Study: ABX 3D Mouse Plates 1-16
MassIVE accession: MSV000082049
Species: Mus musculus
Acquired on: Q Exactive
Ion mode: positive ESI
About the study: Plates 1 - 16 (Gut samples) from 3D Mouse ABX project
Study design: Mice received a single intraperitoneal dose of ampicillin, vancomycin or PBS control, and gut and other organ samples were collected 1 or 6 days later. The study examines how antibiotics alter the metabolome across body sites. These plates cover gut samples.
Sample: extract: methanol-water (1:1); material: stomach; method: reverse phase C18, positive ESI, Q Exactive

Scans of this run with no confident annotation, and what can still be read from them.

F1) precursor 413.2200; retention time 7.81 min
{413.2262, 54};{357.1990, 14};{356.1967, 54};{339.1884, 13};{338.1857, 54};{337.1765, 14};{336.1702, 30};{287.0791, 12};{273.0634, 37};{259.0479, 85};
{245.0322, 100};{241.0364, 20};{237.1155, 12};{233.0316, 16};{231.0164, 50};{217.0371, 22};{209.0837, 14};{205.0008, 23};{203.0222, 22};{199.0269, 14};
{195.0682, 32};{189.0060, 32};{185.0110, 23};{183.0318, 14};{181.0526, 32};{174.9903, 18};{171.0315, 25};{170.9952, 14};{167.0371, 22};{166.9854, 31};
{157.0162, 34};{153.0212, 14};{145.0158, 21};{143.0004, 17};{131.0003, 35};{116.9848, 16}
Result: Likely calcium adduct ion: CaC18H35N3O5+.

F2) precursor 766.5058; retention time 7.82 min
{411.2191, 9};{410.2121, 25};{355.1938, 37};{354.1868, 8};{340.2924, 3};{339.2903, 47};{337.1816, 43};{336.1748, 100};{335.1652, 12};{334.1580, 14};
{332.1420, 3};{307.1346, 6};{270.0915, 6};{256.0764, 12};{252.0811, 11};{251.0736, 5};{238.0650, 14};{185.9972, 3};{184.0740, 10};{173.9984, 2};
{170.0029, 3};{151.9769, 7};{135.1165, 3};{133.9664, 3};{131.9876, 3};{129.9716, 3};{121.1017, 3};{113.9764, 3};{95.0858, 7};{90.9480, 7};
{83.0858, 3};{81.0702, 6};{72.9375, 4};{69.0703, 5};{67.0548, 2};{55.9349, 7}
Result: By mass alone: 95.0858 C7H11+, 81.0702 C6H9+, 69.0703 C5H9+.

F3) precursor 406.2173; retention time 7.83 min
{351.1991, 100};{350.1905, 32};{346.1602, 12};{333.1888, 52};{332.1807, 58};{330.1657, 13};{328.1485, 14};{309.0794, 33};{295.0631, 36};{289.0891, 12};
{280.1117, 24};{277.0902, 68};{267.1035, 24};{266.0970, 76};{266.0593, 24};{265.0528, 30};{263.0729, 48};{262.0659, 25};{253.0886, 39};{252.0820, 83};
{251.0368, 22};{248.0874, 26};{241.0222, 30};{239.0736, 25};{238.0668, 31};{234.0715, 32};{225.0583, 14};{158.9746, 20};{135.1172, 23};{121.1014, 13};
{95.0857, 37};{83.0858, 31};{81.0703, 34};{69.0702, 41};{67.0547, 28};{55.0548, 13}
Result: By mass alone: 135.1172 C10H15+, 121.1014 C9H13+, 95.0857 C7H11+, 83.0858 C6H11+, 81.0703 C6H9+, 69.0702 C5H9+, 67.0547 C5H7+, 55.0548 C4H7+.

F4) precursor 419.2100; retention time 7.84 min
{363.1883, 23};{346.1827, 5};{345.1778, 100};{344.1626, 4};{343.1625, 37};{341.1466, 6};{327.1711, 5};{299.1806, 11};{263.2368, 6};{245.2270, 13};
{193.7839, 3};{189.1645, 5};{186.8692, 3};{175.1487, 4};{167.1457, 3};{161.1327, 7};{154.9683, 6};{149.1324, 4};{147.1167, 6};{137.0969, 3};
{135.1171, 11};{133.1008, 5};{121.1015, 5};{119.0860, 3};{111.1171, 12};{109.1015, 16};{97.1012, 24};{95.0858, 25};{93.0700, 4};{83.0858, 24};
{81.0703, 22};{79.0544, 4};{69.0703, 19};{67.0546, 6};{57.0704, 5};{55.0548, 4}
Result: By mass alone: 135.1171 C10H15+, 111.1171 C8H15+, 109.1015 C8H13+, 97.1012 C7H13+, 95.0858 C7H11+, 83.0858 C6H11+, 81.0703 C6H9+, 69.0703 C5H9+.

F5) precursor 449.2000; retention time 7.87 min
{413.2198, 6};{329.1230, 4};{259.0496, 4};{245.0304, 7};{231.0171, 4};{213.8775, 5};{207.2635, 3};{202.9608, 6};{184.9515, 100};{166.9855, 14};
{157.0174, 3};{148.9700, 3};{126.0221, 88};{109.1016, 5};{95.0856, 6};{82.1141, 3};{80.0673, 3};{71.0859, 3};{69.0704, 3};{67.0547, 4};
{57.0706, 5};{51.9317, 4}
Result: By mass alone: 95.0856 C7H11+, 57.0706 C4H9+.

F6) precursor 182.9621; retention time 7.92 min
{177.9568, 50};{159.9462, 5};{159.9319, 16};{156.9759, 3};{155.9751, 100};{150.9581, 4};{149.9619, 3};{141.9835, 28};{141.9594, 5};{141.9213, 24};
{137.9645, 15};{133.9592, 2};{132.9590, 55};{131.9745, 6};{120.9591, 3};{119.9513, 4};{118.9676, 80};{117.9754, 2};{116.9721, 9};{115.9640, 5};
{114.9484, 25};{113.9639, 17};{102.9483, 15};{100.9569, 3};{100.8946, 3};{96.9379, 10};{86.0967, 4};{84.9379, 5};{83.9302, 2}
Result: Reads as inorganic or metal-containing ion.

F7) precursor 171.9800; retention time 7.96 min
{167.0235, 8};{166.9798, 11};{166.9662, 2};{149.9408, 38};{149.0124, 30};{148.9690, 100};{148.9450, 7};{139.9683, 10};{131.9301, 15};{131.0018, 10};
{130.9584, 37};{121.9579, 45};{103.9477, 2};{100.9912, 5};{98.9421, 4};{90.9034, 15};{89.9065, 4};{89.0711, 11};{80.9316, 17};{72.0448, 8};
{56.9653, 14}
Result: Reads as inorganic or metal-containing ion.

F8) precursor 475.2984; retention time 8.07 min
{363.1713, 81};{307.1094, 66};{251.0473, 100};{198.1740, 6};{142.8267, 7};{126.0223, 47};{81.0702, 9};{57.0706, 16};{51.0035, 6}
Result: Tentatively bis(2,4-ditert-butylphenyl) hydrogen phosphate, CC(C)(C)c1ccc(OP(=O)(O)Oc2ccc(C(C)(C)C)cc2C(C)(C)C)c(C(C)(C)C)c1 (C28H43O4P, [M+H]+).
Structure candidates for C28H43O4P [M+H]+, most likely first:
  55% bis(2,4-ditert-butylphenyl) hydrogen phosphate, CC(C)(C)c1ccc(OP(=O)(O)Oc2ccc(C(C)(C)C)cc2C(C)(C)C)c(C(C)(C)C)c1
  45% something else

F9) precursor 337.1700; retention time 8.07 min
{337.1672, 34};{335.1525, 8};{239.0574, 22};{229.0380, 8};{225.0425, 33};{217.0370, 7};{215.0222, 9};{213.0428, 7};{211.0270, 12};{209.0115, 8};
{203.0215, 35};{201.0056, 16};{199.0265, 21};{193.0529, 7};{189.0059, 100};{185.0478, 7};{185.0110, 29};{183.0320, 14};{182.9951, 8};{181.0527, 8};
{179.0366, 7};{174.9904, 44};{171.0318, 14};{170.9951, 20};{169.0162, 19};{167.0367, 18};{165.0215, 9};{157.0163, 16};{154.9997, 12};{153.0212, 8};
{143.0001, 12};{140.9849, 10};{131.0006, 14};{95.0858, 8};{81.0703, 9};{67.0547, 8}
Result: Likely nickel adduct ion: NiC15H35O2S+.

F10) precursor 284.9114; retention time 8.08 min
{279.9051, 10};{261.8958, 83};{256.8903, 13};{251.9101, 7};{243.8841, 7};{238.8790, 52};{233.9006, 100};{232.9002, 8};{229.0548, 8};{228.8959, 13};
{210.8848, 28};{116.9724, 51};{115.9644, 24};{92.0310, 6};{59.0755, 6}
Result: Reads as inorganic or metal-containing ion.

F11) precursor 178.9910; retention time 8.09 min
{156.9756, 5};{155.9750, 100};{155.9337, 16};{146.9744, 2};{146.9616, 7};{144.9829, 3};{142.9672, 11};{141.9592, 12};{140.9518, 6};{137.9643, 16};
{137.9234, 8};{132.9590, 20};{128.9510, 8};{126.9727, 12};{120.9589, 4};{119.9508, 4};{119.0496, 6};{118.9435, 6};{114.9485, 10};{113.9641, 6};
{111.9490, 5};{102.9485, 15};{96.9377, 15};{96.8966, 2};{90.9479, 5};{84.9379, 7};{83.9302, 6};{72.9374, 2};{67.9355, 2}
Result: Reads as inorganic or metal-containing ion.

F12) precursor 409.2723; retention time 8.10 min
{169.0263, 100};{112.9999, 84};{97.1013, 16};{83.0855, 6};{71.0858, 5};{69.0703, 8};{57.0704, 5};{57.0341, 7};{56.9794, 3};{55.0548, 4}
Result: C20H42O6P+; most likely C20H41O6P as [M+H]+. No structure assigned.
Structure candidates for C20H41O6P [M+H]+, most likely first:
  19% CCCCCCCCCCCCCCCC1OCC(COP(=O)(O)OC)O1 (in silico)
  81% something else

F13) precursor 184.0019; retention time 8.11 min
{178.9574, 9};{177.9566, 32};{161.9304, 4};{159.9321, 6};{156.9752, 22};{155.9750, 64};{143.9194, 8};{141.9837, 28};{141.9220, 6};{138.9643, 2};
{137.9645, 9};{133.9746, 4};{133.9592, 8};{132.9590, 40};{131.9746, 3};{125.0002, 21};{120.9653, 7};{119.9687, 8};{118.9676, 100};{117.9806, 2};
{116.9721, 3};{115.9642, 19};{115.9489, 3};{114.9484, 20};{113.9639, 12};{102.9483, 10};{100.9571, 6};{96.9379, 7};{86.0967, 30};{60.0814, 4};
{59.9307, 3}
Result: Reads as inorganic or metal-containing ion.

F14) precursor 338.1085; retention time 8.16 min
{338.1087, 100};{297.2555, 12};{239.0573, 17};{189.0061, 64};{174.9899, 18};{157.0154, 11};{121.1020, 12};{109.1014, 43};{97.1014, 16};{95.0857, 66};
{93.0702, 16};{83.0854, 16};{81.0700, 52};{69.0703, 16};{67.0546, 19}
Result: Tentative composition C18H18NaO5+. The selected precursor is its M+1 isotope peak.

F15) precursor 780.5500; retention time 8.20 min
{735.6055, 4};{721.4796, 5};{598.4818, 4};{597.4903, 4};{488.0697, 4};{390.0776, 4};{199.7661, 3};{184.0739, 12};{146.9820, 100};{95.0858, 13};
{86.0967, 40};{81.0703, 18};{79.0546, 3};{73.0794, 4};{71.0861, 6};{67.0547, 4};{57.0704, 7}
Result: C42H80NNaO8P+; most likely C42H80NO8P as [M+Na]+. No structure assigned. Likely class: Glycerophospholipids.

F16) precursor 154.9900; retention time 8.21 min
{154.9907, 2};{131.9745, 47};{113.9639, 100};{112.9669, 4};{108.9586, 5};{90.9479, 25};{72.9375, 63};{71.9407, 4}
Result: Reads as inorganic or metal-containing ion.
